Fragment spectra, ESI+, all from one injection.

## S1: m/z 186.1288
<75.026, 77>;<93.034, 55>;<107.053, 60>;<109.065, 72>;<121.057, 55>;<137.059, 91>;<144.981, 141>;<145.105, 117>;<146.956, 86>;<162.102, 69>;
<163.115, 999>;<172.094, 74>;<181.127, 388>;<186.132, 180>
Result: No confident formula. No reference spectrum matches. tR 215 s.

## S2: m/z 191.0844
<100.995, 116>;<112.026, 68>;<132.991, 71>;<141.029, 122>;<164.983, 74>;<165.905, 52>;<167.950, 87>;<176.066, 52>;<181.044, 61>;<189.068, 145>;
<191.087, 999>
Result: Ion formula probably C15H11+. Possibly formed in the source. tR 238 s.

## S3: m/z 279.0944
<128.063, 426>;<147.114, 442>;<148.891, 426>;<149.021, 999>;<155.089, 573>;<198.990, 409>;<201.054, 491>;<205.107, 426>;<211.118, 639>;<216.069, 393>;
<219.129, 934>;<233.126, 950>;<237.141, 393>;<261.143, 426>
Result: Ion formula probably C18H16OP+. A better scan would help confirm this. tR 259 s.

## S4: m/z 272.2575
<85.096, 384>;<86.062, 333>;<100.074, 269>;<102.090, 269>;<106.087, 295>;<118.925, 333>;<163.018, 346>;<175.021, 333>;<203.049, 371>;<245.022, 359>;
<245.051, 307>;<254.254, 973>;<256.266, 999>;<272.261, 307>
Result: Composition C16H34NO2+; not identified further. A better scan would help confirm this. Some main peaks are unassigned, so the spectrum may be mixed. tR 281 s.

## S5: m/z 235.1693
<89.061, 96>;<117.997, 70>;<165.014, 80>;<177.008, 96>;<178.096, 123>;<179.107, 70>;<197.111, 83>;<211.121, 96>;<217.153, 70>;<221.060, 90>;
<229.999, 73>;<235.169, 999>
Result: Ion formula probably C15H23O2+. tR 341 s.

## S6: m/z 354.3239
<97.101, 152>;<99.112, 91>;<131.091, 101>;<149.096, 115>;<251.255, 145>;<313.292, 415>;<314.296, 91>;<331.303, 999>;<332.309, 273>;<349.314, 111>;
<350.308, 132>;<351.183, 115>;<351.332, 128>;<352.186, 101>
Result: Low-mass fragments fit 149.096 C10H13O+, 97.101 C7H13+. No confident formula. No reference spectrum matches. tR 459 s.

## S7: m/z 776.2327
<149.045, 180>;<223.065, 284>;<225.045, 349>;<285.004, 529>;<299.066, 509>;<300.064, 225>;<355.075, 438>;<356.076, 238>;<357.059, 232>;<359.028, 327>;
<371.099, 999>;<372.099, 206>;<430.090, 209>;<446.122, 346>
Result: Likely siloxane background ion. A better scan would help confirm this. tR 529 s.

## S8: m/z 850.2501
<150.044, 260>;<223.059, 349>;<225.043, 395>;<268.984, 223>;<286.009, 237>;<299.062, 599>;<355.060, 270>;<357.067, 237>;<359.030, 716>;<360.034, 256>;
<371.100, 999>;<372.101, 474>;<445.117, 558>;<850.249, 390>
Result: Likely siloxane background ion. A better scan would help confirm this. tR 555 s.

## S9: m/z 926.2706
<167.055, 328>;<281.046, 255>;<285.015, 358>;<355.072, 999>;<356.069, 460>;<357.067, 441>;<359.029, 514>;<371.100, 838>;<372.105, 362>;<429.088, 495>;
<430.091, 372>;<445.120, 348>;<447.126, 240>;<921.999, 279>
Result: Likely siloxane background ion. tR 580 s.

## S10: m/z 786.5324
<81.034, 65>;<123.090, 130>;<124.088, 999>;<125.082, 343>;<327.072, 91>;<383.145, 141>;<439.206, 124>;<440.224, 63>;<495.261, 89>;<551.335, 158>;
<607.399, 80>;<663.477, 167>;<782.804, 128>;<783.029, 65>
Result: Low-mass fragments fit 125.082 C5H9N4+, 81.034 C5H5O+. No confident formula. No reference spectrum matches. tR 602 s.
